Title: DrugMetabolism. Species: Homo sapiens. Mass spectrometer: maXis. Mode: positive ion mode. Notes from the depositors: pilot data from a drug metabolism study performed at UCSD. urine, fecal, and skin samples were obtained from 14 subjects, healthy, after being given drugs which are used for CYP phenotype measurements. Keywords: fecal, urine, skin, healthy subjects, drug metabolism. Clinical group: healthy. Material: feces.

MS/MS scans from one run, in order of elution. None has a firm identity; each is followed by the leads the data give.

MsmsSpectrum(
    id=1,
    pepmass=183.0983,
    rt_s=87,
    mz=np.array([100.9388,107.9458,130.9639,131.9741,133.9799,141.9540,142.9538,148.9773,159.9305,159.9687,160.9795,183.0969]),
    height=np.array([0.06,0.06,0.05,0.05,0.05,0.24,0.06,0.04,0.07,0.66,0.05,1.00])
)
Likely inorganic or metal-containing ion. This scan alone may not settle the call.

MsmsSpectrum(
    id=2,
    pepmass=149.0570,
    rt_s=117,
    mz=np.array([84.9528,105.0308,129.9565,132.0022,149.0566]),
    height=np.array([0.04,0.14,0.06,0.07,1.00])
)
Best ion formula, uncertain: C7H10NaO2+. This scan alone may not settle the call.

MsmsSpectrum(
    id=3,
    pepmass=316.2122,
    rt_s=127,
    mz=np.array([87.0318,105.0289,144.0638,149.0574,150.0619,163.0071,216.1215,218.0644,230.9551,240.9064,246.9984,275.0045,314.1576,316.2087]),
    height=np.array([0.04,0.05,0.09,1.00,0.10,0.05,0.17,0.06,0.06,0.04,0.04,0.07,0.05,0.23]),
    ion=["","","C6H10NO3+ loss of C10H20O2","C9H9O2+ loss of C7H21NO3","","","C10H18NO4+ loss of C6H12O","","","","","","","C16H30NO5+ precursor"]
)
[M+H]+ of C16H29NO5; a weak lead is COC(=O)CCC(=O)OCCN1C(C)(C)CC(O)CC1(C)C or something close to it. This scan alone may not settle the call.
Structure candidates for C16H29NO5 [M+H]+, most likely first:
  0.33 COC(=O)CCC(=O)OCCN1C(C)(C)CC(O)CC1(C)C
  0.06 C=C(CC(=O)OC)OOCCN1C(C)(C)CC(O)CC1(C)C
  0.04 COC(=O)CCC(=O)OCCN1C(C)(C)CCC(O)C1(C)C
  0.57 not listed

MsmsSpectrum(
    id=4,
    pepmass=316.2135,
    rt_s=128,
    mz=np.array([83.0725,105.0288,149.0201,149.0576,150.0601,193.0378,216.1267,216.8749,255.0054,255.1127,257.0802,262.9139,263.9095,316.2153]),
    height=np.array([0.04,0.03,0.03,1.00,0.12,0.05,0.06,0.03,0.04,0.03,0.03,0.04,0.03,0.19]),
    ion=["","","","C9H9O2+ loss of C7H21NO3","","","","","","","","","",""]
)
Best ion formula, uncertain: C16H30NO5+. This scan alone may not settle the call.

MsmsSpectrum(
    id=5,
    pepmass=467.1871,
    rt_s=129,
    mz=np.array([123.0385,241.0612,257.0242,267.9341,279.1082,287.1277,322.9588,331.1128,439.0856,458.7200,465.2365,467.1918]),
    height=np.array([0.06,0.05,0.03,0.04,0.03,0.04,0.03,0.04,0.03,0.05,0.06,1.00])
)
Best ion formula, uncertain: C21H32NaO10+. This ion alone may not settle the call.

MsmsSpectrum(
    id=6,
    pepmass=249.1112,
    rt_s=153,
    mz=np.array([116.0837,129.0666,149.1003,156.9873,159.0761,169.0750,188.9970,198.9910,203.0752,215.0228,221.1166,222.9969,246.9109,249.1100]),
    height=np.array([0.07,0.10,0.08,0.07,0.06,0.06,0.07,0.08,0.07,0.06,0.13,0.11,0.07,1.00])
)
The ion is C14H17O4+. This scan alone may not settle the call.

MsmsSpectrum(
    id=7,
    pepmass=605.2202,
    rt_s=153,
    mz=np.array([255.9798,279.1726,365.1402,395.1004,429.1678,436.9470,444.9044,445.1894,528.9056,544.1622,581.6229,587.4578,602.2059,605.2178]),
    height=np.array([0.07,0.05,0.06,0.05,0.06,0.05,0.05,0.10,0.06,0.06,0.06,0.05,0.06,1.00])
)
Best ion formula, uncertain: C28H38NaO13+.

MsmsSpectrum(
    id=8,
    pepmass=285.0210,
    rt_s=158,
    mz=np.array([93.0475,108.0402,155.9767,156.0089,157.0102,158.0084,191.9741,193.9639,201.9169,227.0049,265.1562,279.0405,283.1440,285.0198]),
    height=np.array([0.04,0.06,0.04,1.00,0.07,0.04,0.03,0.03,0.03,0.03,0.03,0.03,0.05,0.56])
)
Tentatively Sulfachloropyridazine, Nc1ccc(S(=O)(=O)Nc2ccc(Cl)nn2)cc1 (C10H9ClN4O2S, [M+H]+).
Structure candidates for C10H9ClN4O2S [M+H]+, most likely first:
  0.63 Sulfachloropyridazine, Nc1ccc(S(=O)(=O)Nc2ccc(Cl)nn2)cc1
  0.37 not listed

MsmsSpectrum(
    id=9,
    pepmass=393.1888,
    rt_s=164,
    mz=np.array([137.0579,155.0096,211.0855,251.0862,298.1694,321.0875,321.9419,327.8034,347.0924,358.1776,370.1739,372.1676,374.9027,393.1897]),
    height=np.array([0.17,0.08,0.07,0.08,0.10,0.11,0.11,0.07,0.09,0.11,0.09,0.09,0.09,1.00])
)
Best ion formula, uncertain: C21H29O7+. This scan alone may not settle the call.

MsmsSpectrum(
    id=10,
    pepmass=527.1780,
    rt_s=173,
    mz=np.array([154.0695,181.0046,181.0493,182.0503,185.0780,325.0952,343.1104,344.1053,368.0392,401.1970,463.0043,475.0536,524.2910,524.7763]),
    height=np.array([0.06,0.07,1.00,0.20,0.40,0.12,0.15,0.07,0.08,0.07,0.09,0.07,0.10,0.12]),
    ion=["","","C9H9O4+","","C9H13O4+","","","","","","","","",""]
)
C24H31O13+; most likely C24H30O13 as [M+H]+. No structure assigned. This scan alone may not settle the call.
Structure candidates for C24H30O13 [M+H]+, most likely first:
  0.16 COc1cc(C(=O)OCC2OC(Oc3cc(OC)c(OC)c(OC)c3)C(O)C(O)C2O)cc(OC)c1O
  0.03 COc1cc(OC)c(OC2OC(COC(=O)c3cc(OC)c(O)c(OC)c3)C(O)C(O)C2O)c(OC)c1 (in silico)
  0.81 not listed

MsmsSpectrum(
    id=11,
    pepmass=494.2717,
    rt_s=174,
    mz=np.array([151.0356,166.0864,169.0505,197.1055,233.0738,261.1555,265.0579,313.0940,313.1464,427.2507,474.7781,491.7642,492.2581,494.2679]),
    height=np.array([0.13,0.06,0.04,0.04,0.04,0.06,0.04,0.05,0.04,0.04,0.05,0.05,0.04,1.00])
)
Best ion formula, uncertain: C26H40NO8+. This ion alone may not settle the call.

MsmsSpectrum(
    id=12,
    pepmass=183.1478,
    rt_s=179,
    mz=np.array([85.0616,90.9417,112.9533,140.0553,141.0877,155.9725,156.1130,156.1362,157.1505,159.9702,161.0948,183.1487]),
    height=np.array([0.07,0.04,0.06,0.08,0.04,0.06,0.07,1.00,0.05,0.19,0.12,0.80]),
    ion=["","","","","","","","C9H18NO+ loss of HCN","","","","C10H19N2O+ precursor"]
)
C10H19N2O+; most likely C10H18N2O as [M+H]+. No structure assigned. This scan alone may not settle the call.

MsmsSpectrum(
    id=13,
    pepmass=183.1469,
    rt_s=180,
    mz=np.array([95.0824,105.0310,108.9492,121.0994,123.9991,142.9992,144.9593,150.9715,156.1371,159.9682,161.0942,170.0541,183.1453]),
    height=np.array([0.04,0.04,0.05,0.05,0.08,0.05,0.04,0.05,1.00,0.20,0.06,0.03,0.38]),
    ion=["","","","C9H13+ loss of CH6N2O","","","","","C9H18NO+ loss of HCN","","","",""]
)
C10H19N2O+; most likely C10H18N2O as [M+H]+. No structure assigned.

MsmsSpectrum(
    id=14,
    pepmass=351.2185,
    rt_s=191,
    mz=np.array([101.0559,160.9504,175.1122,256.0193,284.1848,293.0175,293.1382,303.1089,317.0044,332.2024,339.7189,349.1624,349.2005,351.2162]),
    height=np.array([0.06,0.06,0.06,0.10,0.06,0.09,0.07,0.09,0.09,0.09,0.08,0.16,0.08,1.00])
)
Best ion formula, uncertain: C20H31O5+. This scan alone may not settle the call.

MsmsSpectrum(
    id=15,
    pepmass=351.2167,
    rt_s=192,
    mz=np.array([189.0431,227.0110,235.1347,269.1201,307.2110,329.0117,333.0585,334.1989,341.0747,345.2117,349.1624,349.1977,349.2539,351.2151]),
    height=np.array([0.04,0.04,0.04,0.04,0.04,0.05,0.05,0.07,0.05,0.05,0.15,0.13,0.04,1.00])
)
Best ion formula, uncertain: C18H32NaO5+. This scan alone may not settle the call.

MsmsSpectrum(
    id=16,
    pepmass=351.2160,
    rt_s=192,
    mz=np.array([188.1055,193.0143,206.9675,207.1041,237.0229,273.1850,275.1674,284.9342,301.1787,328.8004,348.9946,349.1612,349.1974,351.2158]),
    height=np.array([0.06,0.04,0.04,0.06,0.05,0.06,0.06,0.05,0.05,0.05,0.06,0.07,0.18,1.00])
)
Best ion formula, uncertain: C18H32NaO5+. This scan alone may not settle the call.

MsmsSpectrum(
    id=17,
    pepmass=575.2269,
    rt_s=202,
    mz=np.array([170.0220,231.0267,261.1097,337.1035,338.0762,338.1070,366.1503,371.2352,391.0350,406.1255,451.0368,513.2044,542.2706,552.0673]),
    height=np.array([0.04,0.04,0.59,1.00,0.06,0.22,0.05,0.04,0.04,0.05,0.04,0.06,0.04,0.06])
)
Best ion formula, uncertain: C31H36NaO9+.

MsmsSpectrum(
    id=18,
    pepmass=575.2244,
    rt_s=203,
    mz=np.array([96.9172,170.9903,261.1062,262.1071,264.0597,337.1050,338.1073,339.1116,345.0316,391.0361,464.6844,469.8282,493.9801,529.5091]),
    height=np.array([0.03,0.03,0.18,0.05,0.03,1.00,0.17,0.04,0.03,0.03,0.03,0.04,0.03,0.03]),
    ion=["","","C13H18NaO4+","","","","","","","","","","",""]
)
Best ion formula, uncertain: C31H36NaO9+.

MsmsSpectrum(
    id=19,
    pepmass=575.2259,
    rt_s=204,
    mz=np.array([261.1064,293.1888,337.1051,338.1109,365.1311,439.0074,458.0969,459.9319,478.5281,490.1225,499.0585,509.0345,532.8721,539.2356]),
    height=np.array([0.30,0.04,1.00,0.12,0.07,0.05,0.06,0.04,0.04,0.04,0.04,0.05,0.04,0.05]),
    ion=["C13H18NaO4+","","","","C20H22NaO5+","","","","","","","","",""]
)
C31H36NaO9+; most likely C31H36O9 as [M+Na]+. No structure assigned. This scan alone may not settle the call.

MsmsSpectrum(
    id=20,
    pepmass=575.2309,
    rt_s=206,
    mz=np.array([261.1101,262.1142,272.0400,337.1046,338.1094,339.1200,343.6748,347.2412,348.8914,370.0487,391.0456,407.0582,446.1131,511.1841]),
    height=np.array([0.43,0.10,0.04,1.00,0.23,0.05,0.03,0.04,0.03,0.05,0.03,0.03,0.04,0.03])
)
Best ion formula, uncertain: C31H36NaO9+. This scan alone may not settle the call.

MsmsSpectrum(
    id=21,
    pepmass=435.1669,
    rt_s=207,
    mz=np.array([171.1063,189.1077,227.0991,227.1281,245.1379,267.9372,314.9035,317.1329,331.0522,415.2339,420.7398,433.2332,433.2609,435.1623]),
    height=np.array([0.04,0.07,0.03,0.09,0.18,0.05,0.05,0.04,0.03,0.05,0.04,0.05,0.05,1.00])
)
Best ion formula, uncertain: C20H28NaO9+. This scan alone may not settle the call.

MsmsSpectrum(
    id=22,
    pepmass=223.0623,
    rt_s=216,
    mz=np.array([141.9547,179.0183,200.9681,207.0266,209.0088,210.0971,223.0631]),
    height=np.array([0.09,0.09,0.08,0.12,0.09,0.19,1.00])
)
Likely siloxane background ion. This scan alone may not settle the call.

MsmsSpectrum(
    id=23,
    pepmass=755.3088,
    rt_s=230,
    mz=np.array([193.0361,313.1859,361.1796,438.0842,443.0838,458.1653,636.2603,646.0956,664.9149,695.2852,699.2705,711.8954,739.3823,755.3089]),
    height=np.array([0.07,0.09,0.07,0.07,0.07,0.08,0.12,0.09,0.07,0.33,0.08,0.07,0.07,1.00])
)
Best ion formula, uncertain: C34H52NaO17+. This scan alone may not settle the call.

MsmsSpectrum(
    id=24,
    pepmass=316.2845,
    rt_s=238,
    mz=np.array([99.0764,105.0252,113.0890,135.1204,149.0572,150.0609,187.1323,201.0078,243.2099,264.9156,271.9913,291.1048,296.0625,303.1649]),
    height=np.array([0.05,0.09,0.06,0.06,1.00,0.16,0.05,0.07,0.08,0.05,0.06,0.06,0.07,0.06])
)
Best ion formula, uncertain: C18H38NO3+. This scan alone may not settle the call. Much of the strong signal is not assigned to this ion.

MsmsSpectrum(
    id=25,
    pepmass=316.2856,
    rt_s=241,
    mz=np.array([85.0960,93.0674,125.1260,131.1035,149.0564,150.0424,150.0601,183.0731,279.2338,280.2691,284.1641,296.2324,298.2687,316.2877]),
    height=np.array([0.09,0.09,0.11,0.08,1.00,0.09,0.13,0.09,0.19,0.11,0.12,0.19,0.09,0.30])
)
Best ion formula, uncertain: C18H38NO3+. This scan alone may not settle the call. Much of the strong signal is not assigned to this ion.

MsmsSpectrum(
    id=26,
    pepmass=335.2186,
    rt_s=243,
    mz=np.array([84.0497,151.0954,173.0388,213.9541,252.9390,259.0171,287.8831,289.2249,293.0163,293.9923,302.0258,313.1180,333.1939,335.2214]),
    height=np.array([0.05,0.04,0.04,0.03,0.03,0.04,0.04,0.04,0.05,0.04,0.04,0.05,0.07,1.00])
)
Best ion formula, uncertain: C18H32NaO4+. This scan alone may not settle the call.

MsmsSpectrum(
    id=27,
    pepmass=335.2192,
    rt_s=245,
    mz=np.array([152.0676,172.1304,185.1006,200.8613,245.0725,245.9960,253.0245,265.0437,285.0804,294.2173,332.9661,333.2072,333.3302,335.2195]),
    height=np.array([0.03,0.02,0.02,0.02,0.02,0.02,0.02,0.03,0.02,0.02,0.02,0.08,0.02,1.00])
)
Best ion formula, uncertain: C18H32NaO4+. This scan alone may not settle the call.

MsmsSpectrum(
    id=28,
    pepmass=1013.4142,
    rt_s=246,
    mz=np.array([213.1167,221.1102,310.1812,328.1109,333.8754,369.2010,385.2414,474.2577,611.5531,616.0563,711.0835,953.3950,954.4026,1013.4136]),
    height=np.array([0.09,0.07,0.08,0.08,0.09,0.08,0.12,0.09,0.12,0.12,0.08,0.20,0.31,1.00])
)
Best ion formula, uncertain: C46H70NaO23+. This scan alone may not settle the call.

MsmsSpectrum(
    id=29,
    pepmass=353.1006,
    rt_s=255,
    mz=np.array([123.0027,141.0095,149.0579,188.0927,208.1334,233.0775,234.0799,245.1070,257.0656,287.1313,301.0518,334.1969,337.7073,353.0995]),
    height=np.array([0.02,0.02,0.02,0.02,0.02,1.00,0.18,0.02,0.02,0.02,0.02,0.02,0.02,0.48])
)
C18H18NaO6+; most likely C18H18O6 as [M+Na]+. No structure assigned. This scan alone may not settle the call.
Structure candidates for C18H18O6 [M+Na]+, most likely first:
  0.18 O=C(OCCOCCOC(=O)c1ccccc1O)c1ccccc1 (in silico)
  0.82 not listed
